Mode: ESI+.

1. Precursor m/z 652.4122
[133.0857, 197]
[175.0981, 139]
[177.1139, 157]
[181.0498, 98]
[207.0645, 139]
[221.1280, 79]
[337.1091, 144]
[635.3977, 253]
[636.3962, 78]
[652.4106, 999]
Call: Best ion formula, uncertain: C28H62NO15+. Observed at 3.0 min.

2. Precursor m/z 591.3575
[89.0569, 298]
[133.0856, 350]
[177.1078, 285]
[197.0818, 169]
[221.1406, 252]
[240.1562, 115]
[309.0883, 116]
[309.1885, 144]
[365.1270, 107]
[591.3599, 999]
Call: Best ion formula, uncertain: C26H55O14+. This scan alone may not settle the call. Observed at 2.8 min.

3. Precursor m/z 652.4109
[89.0599, 90] C4H9O2+
[133.0851, 200] C6H13O3+
[177.1109, 100] C8H17O4+
[289.9462, 70]
[307.1487, 112] C24H19+
[337.1002, 111]
[591.3571, 259] C26H55O14+ (loss of C2H7NO)
[635.3792, 131] C28H59O15+ (loss of NH3)
[636.3990, 106]
[652.4081, 999] C28H62NO15+ precursor
Call: Best ion formula, uncertain: C28H62NO15+. Estimated probability 0.75. Observed at 2.9 min.

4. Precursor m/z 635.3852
[89.0591, 199] C4H9O2+
[131.0703, 55] C6H11O3+
[133.0839, 536]
[176.0984, 56]
[177.1109, 250] C8H17O4+
[178.1148, 45]
[221.1373, 89] C10H21O5+
[267.1730, 45] C19H23O+
[327.2063, 52]
[635.3848, 999] C28H59O15+ precursor
Call: Best ion formula, uncertain: C28H59O15+. This scan alone may not settle the call. Estimated probability 0.74. Observed at 3.0 min.

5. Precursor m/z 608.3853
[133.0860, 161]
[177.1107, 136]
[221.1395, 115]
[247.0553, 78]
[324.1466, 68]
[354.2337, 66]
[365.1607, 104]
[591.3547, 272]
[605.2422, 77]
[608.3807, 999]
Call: Best ion formula, uncertain: C26H58NO14+. Observed at 2.8 min.

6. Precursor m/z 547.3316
[87.0420, 46]
[89.0584, 134] C4H9O2+
[133.0851, 373] C6H13O3+
[177.1105, 351] C8H17O4+
[178.1166, 50]
[221.1359, 180]
[283.1709, 101] C19H23O2+
[503.3023, 82] C22H47O12+ (loss of C2H4O)
[545.1947, 51]
[547.3331, 999] C24H51O13+ precursor
Call: [M+H]+ of C24H50O13; best candidate, uncertain: dodecaethylene glycol, OCCOCCOCCOCCOCCOCCOCCOCCOCCOCCOCCOCCO. Class: Organooxygen compounds. Estimated probability 0.68. Observed at 2.9 min.
Structure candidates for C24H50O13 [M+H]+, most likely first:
- dodecaethylene glycol, OCCOCCOCCOCCOCCOCCOCCOCCOCCOCCOCCOCCO (0.68)
- none of these (0.32)

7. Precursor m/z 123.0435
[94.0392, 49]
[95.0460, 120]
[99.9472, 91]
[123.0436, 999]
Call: Ion C7H7O2+, likely [M+H]+ of C7H6O2; structure open. Observed at 2.9 min.

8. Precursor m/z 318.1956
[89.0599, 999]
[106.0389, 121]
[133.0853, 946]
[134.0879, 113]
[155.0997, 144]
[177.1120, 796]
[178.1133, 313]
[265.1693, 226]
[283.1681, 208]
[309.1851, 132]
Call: Small ions: 89.0599 C4H9O2+. Possible markers: 89.0599 (polyethylene glycol unit). Observed at 3.0 min.

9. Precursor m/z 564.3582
[89.0591, 43] C4H9O2+
[133.0860, 214] C6H13O3+
[177.1107, 121] C8H17O4+
[265.1666, 19]
[353.2148, 26]
[547.3306, 380] C24H51O13+ (loss of NH3)
[548.3350, 97]
[549.3394, 34]
[561.3023, 19]
[564.3585, 999] C24H54NO13+ precursor
Call: [M+NH4]+ of C24H50O13, probably dodecaethylene glycol, OCCOCCOCCOCCOCCOCCOCCOCCOCCOCCOCCOCCO. Class: Organooxygen compounds. Estimated probability 0.79. Observed at 2.9 min.
Structure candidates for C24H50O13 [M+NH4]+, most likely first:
- dodecaethylene glycol, OCCOCCOCCOCCOCCOCCOCCOCCOCCOCCOCCOCCO (0.79)
- none of these (0.21)

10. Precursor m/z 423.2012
[163.0741, 106] C10H11O2+
[167.0699, 999] C9H11O3+
[168.0748, 52]
[175.0765, 62] C11H11O2+
[193.0863, 167] C11H13O3+
[219.0985, 82]
[355.1519, 166] C21H23O5+ (loss of CH8O3)
[387.1787, 216] C22H27O6+ (loss of 2 H2O)
[388.1829, 54]
[405.1895, 286] C22H29O7+ (loss of H2O)
Call: [M+H]+ of C22H30O8; best candidate, uncertain: 5,5'-Dimethoxysecoisolariciresinol, COc1cc(CC(CO)C(CO)Cc2cc(OC)c(O)c(OC)c2)cc(OC)c1O. Class: Dibenzylbutane lignans. Estimated probability 0.56. Observed at 3.0 min.
Structure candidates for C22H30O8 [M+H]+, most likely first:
- 5,5'-Dimethoxysecoisolariciresinol, COc1cc(CC(CO)C(CO)Cc2cc(OC)c(O)c(OC)c2)cc(OC)c1O (0.56)
- none of these (0.44)

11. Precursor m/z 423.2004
[161.0603, 69] C10H9O2+
[163.0740, 96] C10H11O2+
[167.0694, 999] C9H11O3+
[168.0730, 69]
[179.0707, 82] C10H11O3+
[181.0874, 90]
[193.0859, 152] C11H13O3+
[355.1542, 135] C21H23O5+ (loss of CH8O3)
[387.1771, 85] C22H27O6+ (loss of 2 H2O)
[405.1898, 231] C22H29O7+ (loss of H2O)
Call: [M+H]+ of C22H30O8; best candidate, uncertain: 5,5'-Dimethoxysecoisolariciresinol, COc1cc(CC(CO)C(CO)Cc2cc(OC)c(O)c(OC)c2)cc(OC)c1O. Class: Dibenzylbutane lignans. Estimated probability 0.56. Observed at 3.0 min.
Structure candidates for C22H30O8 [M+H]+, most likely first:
- 5,5'-Dimethoxysecoisolariciresinol, COc1cc(CC(CO)C(CO)Cc2cc(OC)c(O)c(OC)c2)cc(OC)c1O (0.56)
- none of these (0.44)

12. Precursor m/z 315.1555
[89.0614, 324]
[103.0376, 144] C4H7O3+
[103.0755, 209] C5H11O2+
[135.0827, 188]
[149.0594, 999] C9H9O2+
[172.0868, 116]
[177.1114, 127]
[243.1352, 118]
[295.0811, 184]
[307.1705, 127]
Call: Ion C19H23O4+, likely [M+H]+ of C19H22O4; structure open. This scan alone may not settle the call. Estimated probability 0.73. Observed at 3.0 min.

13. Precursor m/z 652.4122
[89.0602, 28] C4H9O2+
[133.0857, 142] C6H13O3+
[175.0937, 22]
[177.1114, 50] C8H17O4+
[178.1133, 23]
[221.1358, 25]
[337.1037, 36]
[635.3822, 186] C28H59O15+ (loss of NH3)
[636.3911, 68]
[652.4103, 999] C28H62NO15+ precursor
Call: [M+NH4]+ of C28H58O15, probably HO-PEG14-OH, OCCOCCOCCOCCOCCOCCOCCOCCOCCOCCOCCOCCOCCOCCO. Class: Organooxygen compounds. Estimated probability 0.78. Observed at 3.0 min.
Structure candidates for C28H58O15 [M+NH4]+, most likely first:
- HO-PEG14-OH, OCCOCCOCCOCCOCCOCCOCCOCCOCCOCCOCCOCCOCCOCCO (0.78)
- none of these (0.22)

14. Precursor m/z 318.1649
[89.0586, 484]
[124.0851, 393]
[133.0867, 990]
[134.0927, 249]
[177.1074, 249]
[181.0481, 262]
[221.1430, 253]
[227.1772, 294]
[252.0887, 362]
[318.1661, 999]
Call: Best ion formula, uncertain: C16H25NNaO4+. This ion alone may not settle the call. Observed at 3.0 min.

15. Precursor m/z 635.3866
[89.0572, 75]
[133.0870, 251] C6H13O3+
[175.0955, 59] C8H15O4+
[177.1109, 278] C8H17O4+
[221.1385, 99] C10H21O5+
[265.1678, 58]
[309.1479, 43] C20H21O3+
[327.1989, 67] C14H31O8+
[397.2391, 57]
[635.3813, 999] C28H59O15+ precursor
Call: [M+H]+ of C28H58O15, probably HO-PEG14-OH, OCCOCCOCCOCCOCCOCCOCCOCCOCCOCCOCCOCCOCCOCCO. Class: Organooxygen compounds. Estimated probability 0.83. Observed at 3.0 min.
Structure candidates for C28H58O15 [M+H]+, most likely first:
- HO-PEG14-OH, OCCOCCOCCOCCOCCOCCOCCOCCOCCOCCOCCOCCOCCOCCO (0.83)
- none of these (0.17)

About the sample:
Organism or sample type: Homo sapiens
Instrument: maXis
Preparation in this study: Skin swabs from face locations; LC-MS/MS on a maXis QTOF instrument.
Sample metadata: time: day 1, 0 hours after first use; material: facial skin swab; treatment: Colgate facial cleanser
Dataset: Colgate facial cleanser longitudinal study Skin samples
